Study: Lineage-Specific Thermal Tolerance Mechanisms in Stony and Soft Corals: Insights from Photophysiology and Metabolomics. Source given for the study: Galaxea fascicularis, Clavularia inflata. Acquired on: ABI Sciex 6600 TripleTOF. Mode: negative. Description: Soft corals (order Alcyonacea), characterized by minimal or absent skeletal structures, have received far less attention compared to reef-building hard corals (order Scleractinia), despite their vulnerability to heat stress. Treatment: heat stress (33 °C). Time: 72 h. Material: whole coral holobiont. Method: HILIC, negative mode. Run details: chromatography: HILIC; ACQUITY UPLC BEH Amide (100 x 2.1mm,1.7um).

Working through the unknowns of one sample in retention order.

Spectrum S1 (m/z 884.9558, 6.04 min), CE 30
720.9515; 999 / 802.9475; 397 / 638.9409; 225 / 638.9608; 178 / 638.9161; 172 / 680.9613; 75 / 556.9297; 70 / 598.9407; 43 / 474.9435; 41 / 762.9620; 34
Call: Reads as salt cluster ion (C18H31O23PNa7K2-).

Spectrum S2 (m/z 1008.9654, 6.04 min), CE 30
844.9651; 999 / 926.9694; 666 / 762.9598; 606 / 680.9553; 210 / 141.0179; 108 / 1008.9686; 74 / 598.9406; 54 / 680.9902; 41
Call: Reads as salt cluster ion (C22H36O26PNa8K2-).

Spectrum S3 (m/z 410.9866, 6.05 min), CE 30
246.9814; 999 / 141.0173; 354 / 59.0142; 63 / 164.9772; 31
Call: Reads as inorganic or metal-containing ion. This scan alone may not settle the call.

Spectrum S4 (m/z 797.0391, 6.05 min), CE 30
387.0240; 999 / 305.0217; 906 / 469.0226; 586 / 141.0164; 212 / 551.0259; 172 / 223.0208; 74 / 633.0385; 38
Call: Reads as salt cluster ion (C20H30O20Na9-).

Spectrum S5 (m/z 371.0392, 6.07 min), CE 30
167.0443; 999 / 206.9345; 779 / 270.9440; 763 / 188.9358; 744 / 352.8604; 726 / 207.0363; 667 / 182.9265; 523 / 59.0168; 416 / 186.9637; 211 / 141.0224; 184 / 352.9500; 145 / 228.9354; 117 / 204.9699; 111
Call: Reads as inorganic or metal-containing ion. This scan alone may not settle the call.

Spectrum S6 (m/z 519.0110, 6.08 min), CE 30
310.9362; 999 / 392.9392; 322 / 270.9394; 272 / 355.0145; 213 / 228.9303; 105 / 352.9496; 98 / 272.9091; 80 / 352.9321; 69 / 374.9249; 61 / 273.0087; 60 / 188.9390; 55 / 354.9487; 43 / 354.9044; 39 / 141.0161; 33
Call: Reads as inorganic or metal-containing ion.

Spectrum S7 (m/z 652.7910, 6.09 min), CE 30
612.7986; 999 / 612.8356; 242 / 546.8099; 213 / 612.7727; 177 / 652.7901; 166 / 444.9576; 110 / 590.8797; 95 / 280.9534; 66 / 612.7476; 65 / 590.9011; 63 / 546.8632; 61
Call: Reads as inorganic or metal-containing ion. This scan alone may not settle the call.

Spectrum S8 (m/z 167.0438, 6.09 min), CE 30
82.9760; 999 CNaO3- (C4H8N2 lost) / 59.9861; 703 / 127.0535; 597 / 60.9945; 266 CHO3- / 42.0023; 147 / 61.0177; 59
Call: Likely Glutamine, NC(=O)CCC(N)C(=O)O (C5H10N2O3, [M+Na-2H]-). Another ion of the same compound would help confirm this.

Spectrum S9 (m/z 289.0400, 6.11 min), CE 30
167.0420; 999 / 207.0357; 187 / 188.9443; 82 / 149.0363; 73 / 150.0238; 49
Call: Reads as inorganic or metal-containing ion. This scan alone may not settle the call.

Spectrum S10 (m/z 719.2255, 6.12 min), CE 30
719.2267; 999 precursor / 455.1364; 155 C17H27O14- / 569.1678; 116 C22H33O17- / 543.1508; 113 C20H31O17- / 323.0924; 58 C19H15O5- / 149.0517; 30 / 569.1578; 19 C18H33O20- / 129.0181; 14 C5H5O4- / 281.0850; 14 C10H17O9-
Call: Best ion formula, uncertain: C27H43O22-. This scan alone may not settle the call.
Ranked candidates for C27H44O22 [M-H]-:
  CC(C)C1OC(COC2OC(CO)C(O)C(OC3OC(C(=O)O)C(O)C(O)C3O)C2O)C(O)C(OC2OC(C(=O)O)C(O)C(O)C2O)C1O 12%
  other 88%

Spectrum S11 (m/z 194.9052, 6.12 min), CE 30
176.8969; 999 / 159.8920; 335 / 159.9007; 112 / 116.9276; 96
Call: Reads as inorganic or metal-containing ion.

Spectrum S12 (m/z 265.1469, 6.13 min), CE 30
96.9608; 999 HO4S- / 100.9722; 463 / 182.9219; 453 / 220.9442; 187 / 59.0140; 145 C2H3O2-
Call: Best ion formula, uncertain: C12H25O4S-.
Ranked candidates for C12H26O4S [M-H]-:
  Dodecyl sulfate, CCCCCCCCCCCCOS(=O)(=O)O 30%
  other 70%

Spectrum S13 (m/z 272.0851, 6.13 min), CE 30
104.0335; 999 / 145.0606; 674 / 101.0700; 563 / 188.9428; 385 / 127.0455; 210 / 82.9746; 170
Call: Small ions: 104.0335 C3H6NO3-, 101.0700 C4H9N2O-.

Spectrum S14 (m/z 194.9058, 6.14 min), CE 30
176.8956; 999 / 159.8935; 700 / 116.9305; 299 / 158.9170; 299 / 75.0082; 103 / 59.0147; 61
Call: Reads as inorganic or metal-containing ion.

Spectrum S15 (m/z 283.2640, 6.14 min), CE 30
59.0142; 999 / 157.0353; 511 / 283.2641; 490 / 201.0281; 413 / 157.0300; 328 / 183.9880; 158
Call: The ion is C18H35O2-. The spectrum may be mixed.

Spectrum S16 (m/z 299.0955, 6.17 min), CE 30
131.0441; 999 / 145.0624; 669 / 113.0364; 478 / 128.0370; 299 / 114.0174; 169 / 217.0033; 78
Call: Ranked ion formulas (unconfirmed): C11H15N4O6-, score 0.09.

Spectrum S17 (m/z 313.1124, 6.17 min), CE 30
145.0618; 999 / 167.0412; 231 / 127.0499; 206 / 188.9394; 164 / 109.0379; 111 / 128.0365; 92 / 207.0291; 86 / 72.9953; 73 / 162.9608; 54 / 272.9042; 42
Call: Ranked ion formulas (unconfirmed): C12H17N4O6-, score 0.09.

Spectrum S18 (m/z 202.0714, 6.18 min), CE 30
59.0152; 999 C2H3O2- / 60.0151; 183 / 74.0262; 81 C2H4NO2-
Call: Ion C8H12NO5-, likely [M-H]- of C8H13NO5; structure open. This scan alone may not settle the call. The spectrum may be mixed.

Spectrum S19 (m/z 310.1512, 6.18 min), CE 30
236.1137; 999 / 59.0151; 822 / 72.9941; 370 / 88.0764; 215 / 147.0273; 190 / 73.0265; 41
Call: Small ions: 88.0764 C4H10NO-, 72.9941 C2HO3-, 59.0151 C2H3O2-.

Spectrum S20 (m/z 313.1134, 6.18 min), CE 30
145.0623; 999 C5H9N2O3- / 127.0526; 202 C5H7N2O2- / 188.9380; 95 / 207.0381; 93 C4H7N4O6- / 109.0422; 88 C5H5N2O- / 167.0429; 69 / 128.0364; 43 C5H6NO3-
Call: Best ion formula, uncertain: C12H17N4O6-.

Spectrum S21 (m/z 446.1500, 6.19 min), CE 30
104.0338; 999 C3H6NO3- / 101.0208; 125 / 161.0406; 106 / 119.0387; 91 / 179.0573; 89 C6H11O6- / 97.0284; 82 C5H5O2- / 221.0695; 74 / 263.0738; 67 C10H15O8- / 89.0237; 31
Call: Best ion formula, uncertain: C15H28NO14-.

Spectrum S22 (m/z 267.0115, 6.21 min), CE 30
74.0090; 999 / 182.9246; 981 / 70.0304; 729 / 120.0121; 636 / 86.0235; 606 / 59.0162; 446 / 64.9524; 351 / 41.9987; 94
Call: The ion is C7H11N2O5S2-. This scan alone may not settle the call. Some main peaks are unassigned, so the spectrum may be mixed.
